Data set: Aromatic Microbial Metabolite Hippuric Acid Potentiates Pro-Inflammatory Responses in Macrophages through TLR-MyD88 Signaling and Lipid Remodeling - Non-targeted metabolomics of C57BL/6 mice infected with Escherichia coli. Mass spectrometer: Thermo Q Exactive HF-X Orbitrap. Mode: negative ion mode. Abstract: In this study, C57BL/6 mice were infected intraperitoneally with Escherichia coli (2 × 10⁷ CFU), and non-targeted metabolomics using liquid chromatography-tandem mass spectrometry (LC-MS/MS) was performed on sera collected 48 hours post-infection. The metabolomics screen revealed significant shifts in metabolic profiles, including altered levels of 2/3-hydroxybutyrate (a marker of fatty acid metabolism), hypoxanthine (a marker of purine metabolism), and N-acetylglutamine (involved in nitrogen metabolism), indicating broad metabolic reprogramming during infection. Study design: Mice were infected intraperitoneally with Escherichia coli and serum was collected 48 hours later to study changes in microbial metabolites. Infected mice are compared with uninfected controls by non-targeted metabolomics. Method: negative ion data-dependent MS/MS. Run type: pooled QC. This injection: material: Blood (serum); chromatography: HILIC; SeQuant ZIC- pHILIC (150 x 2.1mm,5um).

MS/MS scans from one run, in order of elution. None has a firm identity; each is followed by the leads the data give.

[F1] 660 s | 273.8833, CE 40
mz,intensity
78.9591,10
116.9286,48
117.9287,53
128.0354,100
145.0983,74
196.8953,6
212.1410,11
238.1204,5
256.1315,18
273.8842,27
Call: Formula: undetermined. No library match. The spectrum may be mixed.

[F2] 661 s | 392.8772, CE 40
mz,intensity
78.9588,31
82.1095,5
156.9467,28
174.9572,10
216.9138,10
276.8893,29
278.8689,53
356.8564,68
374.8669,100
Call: Reads as inorganic or metal-containing ion.

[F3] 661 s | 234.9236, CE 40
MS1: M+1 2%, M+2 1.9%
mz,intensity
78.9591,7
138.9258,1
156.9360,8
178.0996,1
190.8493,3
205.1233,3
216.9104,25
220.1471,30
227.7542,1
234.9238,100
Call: Reads as inorganic or metal-containing ion. This scan alone may not settle the call.

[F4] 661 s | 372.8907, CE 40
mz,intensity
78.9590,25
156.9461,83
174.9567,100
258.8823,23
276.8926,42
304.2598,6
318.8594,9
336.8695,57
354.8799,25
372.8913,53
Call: Reads as inorganic or metal-containing ion. The spectrum may be mixed.

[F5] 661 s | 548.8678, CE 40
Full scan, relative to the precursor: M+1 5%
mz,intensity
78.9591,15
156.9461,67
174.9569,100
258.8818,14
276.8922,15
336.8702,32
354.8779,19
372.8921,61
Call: Reads as inorganic or metal-containing ion.

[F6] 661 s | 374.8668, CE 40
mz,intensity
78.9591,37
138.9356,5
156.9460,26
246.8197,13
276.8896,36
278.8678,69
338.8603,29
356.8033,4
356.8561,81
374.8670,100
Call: Reads as inorganic or metal-containing ion.

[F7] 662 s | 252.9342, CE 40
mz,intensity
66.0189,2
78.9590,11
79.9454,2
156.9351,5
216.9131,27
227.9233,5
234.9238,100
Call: Reads as inorganic or metal-containing ion.

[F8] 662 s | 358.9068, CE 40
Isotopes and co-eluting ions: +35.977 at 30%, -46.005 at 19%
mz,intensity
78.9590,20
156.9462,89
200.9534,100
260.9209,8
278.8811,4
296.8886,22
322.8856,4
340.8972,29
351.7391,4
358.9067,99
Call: Reads as inorganic or metal-containing ion.

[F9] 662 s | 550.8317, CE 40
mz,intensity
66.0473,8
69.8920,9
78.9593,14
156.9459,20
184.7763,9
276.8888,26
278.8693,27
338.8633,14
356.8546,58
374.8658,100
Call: Reads as inorganic or metal-containing ion.

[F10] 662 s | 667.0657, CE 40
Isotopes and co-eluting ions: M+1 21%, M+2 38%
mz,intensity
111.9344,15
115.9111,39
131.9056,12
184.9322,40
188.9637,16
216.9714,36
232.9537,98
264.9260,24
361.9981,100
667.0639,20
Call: Reads as inorganic or metal-containing ion.

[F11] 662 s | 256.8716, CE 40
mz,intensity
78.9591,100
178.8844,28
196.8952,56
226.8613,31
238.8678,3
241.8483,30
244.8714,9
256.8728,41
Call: Reads as inorganic or metal-containing ion.

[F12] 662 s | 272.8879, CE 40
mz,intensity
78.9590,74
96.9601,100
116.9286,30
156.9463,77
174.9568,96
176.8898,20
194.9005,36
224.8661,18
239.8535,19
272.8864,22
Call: Reads as inorganic or metal-containing ion. The spectrum may be mixed.

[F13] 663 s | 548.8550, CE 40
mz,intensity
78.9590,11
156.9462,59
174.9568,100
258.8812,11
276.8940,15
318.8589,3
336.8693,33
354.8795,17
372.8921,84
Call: Reads as inorganic or metal-containing ion. The spectrum may be mixed.

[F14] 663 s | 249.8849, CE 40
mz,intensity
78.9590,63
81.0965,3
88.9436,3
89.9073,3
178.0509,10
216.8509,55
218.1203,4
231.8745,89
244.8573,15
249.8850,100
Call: Reads as inorganic or metal-containing ion.

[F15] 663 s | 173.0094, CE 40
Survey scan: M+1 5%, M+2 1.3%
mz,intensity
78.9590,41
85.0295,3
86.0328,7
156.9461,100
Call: Ion C6H5O6-, likely [M-H]- of C6H6O6; structure open. Some main peaks are unassigned, so the spectrum may be mixed.

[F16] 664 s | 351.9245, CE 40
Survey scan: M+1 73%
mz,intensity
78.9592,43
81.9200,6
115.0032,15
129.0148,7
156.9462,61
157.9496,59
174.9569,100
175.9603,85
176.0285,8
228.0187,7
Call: Reads as inorganic or metal-containing ion.

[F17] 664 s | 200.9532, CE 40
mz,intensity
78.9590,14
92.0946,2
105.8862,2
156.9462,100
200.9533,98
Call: Reads as inorganic or metal-containing ion.

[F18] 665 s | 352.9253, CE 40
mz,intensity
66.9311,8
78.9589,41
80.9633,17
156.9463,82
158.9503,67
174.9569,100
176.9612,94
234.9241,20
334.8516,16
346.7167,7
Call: Reads as inorganic or metal-containing ion.

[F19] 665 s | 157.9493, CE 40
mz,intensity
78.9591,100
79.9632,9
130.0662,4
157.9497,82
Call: Reads as inorganic or metal-containing ion.

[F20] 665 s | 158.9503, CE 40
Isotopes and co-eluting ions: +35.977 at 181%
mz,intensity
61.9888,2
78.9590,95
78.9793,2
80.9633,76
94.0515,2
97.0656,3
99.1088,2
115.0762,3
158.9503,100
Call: Reads as inorganic or metal-containing ion.

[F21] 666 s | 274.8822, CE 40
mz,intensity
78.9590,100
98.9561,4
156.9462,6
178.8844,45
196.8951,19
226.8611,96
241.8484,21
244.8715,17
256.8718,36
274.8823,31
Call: Reads as inorganic or metal-containing ion.

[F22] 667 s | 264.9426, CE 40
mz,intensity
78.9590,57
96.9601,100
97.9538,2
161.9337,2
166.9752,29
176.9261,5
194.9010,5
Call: Reads as inorganic or metal-containing ion.

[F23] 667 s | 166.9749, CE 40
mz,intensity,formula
68.9957,74,
78.9590,100,O3P- (loss of C3H4O3)
79.9576,6,
Call: Ion formula probably C3H4O6P-. Another ion of the same compound would help confirm this. The spectrum may be mixed.

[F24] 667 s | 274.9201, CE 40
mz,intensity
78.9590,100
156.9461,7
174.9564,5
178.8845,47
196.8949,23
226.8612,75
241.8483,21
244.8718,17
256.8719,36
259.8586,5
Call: Reads as inorganic or metal-containing ion. The spectrum may be mixed.

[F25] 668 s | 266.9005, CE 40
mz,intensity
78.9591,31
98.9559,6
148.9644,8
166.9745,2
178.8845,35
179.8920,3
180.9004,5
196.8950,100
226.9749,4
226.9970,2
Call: Reads as inorganic or metal-containing ion.

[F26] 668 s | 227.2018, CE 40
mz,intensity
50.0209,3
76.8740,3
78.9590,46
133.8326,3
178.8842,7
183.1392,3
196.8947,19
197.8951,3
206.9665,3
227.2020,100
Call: Ion formula probably C14H27O2-.

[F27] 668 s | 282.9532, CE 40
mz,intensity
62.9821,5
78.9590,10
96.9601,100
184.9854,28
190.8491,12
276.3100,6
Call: Reads as inorganic or metal-containing ion. The spectrum may be mixed.

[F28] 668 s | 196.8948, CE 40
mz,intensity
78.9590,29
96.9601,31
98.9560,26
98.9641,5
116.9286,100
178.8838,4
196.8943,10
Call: Reads as inorganic or metal-containing ion. The spectrum may be mixed.

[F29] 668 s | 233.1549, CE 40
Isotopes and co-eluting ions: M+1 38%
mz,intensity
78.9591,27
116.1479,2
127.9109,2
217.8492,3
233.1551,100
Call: Ion formula probably C15H21O2-.

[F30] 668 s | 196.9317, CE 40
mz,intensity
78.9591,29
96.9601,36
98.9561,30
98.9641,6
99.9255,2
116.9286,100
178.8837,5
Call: Reads as inorganic or metal-containing ion. The spectrum may be mixed.
